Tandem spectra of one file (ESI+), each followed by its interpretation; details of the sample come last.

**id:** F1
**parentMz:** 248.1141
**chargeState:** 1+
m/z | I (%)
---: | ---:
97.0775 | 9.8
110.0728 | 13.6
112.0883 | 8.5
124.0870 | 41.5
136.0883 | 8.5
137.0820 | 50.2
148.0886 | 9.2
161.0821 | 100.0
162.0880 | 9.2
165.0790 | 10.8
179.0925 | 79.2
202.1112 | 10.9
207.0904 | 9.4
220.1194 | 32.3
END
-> Best ion formula, uncertain: C11H14N5O2+. Retention 7.0 min.
Peak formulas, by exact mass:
  m/z 220.1194 C10H14N5O+ (loss of CO)
  m/z 179.0925 C8H11N4O+ (loss of C3H3NO)
  m/z 165.0790 C9H11NO2+•
  m/z 161.0821 C8H9N4+ (loss of C3H5NO2)
  m/z 137.0820 C6H9N4+
  m/z 124.0870 C6H10N3+

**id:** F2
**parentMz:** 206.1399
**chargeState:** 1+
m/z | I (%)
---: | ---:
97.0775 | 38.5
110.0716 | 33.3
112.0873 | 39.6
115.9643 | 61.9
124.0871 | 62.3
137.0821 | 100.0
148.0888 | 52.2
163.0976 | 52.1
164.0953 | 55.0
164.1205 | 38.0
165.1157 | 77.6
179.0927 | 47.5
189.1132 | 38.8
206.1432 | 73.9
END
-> Precursor loses NH3 to 189.1132. Small ions: 124.0871 C6H10N3+, 112.0873 C5H10N3+, 110.0716 C5H8N3+. No confident formula. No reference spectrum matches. Retention 7.0 min.

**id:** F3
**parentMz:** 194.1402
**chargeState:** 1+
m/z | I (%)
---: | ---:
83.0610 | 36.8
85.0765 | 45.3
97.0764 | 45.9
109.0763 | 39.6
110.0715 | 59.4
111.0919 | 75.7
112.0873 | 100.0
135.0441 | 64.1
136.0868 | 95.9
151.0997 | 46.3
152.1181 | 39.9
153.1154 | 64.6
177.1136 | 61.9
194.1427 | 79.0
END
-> Precursor loses NH3 to 177.1136. Small ions: 112.0873 C5H10N3+, 111.0919 C6H11N2+, 110.0715 C5H8N3+, 109.0763 C6H9N2+, 97.0764 C5H9N2+, 85.0765 C4H9N2+, 83.0610 C4H7N2+. No confident formula. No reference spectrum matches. Retention 7.0 min.

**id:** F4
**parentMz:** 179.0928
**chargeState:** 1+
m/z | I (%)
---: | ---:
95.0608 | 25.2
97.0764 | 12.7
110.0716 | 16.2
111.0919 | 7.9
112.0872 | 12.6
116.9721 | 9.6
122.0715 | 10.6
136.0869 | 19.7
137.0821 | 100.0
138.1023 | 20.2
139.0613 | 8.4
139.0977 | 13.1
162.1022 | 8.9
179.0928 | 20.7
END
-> C8H11N4O+; most likely C8H10N4O as [M+H]+. No structure assigned. Retention 7.0 min.
Peak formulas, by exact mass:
  m/z 179.0928 C8H11N4O+ (precursor)
  m/z 139.0613 C5H7N4O+ (loss of C3H4)
  m/z 137.0821 C6H9N4+ (loss of C2H2O)
  m/z 136.0869 C7H10N3+ (loss of HNCO)
  m/z 122.0715 C6H8N3+ (loss of C2H3NO)
  m/z 112.0872 C5H10N3+ (loss of C3HNO)
  m/z 111.0919 C6H11N2+ (loss of C2N2O)
  m/z 110.0716 C5H8N3+ (loss of C3H3NO)
  m/z 97.0764 C5H9N2+ (loss of C3H2N2O)
  m/z 95.0608 C5H7N2+ (loss of C3H4N2O)

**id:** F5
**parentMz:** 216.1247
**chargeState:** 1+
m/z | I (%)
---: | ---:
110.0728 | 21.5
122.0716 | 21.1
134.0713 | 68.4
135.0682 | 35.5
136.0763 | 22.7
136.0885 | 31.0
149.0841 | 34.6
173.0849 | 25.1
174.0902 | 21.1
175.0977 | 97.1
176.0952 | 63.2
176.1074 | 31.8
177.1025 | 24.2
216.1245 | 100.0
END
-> The ion is C11H14N5+. This scan alone may not settle the call. Retention 7.1 min.

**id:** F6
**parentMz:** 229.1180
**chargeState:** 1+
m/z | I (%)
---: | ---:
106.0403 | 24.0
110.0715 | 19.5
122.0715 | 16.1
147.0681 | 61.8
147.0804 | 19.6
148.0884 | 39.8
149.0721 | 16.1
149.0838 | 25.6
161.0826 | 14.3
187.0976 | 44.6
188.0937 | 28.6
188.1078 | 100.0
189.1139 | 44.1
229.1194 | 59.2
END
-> Small ions: 161.0826 C8H9N4+, 147.0804 C10H11O+, 122.0715 C6H8N3+, 110.0715 C5H8N3+, 106.0403 C5H4N3+. No confident formula. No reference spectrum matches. Retention 7.1 min.

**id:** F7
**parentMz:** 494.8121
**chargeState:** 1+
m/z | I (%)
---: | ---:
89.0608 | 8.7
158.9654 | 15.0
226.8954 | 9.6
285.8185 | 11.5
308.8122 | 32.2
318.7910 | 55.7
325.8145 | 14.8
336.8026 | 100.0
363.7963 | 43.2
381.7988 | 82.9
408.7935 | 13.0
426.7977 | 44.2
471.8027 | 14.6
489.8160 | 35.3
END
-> Reads as inorganic or metal-containing ion. Retention 7.1 min.

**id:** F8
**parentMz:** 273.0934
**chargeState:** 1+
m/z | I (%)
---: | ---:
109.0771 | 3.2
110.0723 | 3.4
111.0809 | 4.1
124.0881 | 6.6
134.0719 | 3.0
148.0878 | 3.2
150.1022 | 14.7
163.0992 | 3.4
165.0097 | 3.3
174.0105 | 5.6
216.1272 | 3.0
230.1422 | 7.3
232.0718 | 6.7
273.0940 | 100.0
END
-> Small ions: 134.0719 C7H8N3+, 111.0809 C7H11O+. No confident formula. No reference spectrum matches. Retention 7.1 min.

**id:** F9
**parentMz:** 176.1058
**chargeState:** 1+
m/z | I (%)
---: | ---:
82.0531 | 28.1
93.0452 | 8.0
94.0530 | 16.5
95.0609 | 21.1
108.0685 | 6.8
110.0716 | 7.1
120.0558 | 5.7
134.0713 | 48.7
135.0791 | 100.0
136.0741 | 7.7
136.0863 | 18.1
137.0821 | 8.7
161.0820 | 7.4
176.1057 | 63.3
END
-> Small ions: 134.0713 C7H8N3+, 120.0558 C6H6N3+, 110.0716 C5H8N3+. No confident formula. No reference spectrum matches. Retention 7.1 min.

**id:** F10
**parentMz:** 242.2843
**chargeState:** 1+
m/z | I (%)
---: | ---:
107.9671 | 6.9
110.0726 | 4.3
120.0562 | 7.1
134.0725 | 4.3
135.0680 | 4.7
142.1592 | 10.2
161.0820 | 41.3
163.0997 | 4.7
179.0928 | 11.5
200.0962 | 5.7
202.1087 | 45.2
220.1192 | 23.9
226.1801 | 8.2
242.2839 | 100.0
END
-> Best ion formula, uncertain: C16H36N+. Some main peaks are unassigned, so the spectrum may be mixed. Retention 7.1 min.

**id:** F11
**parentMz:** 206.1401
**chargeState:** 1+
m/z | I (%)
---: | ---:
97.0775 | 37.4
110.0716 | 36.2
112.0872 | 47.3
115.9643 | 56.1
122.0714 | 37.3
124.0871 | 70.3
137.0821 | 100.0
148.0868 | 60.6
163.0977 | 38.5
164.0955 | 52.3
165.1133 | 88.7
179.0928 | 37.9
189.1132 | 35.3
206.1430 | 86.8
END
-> Precursor loses NH3 to 189.1132. Small ions: 124.0871 C6H10N3+, 122.0714 C6H8N3+, 112.0872 C5H10N3+, 110.0716 C5H8N3+. No confident formula. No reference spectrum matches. Retention 7.1 min.

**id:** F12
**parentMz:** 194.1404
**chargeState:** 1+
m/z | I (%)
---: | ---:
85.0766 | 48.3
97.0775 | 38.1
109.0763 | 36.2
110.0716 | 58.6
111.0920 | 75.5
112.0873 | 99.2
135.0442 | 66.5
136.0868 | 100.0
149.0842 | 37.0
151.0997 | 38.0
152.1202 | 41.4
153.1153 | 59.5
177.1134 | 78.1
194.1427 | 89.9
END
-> Precursor loses NH3 to 177.1134, C2H7N to 149.0842. Small ions: 112.0873 C5H10N3+, 111.0920 C6H11N2+, 110.0716 C5H8N3+, 109.0763 C6H9N2+, 85.0766 C4H9N2+. No confident formula. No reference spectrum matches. Retention 7.1 min.

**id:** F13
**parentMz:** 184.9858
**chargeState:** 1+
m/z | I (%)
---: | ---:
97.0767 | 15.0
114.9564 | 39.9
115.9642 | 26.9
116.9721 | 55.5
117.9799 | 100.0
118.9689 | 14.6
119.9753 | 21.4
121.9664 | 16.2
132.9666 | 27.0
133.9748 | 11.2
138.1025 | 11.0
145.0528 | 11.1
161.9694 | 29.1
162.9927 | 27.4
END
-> Reads as inorganic or metal-containing ion. Retention 7.1 min.

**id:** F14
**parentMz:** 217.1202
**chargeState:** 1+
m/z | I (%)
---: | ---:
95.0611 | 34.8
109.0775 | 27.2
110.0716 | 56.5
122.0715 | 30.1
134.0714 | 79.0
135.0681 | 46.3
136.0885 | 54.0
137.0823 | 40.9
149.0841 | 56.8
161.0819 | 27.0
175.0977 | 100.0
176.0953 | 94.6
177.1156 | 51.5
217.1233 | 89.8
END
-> Small ions: 137.0823 C6H9N4+, 134.0714 C7H8N3+, 122.0715 C6H8N3+, 110.0716 C5H8N3+, 95.0611 C5H7N2+. No confident formula. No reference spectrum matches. Retention 7.2 min.

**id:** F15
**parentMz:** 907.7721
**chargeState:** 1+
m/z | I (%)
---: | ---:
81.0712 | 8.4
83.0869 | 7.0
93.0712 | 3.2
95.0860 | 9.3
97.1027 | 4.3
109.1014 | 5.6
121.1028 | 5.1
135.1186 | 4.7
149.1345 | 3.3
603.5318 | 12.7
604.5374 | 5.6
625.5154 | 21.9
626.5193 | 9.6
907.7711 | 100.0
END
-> The ion is C57H104NaO6+. This ion alone may not settle the call. Retention 7.2 min.

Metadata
Instrument: Q Exactive
Study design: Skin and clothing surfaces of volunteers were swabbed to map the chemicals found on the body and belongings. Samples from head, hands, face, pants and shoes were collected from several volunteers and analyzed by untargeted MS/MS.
Run type: blank
Data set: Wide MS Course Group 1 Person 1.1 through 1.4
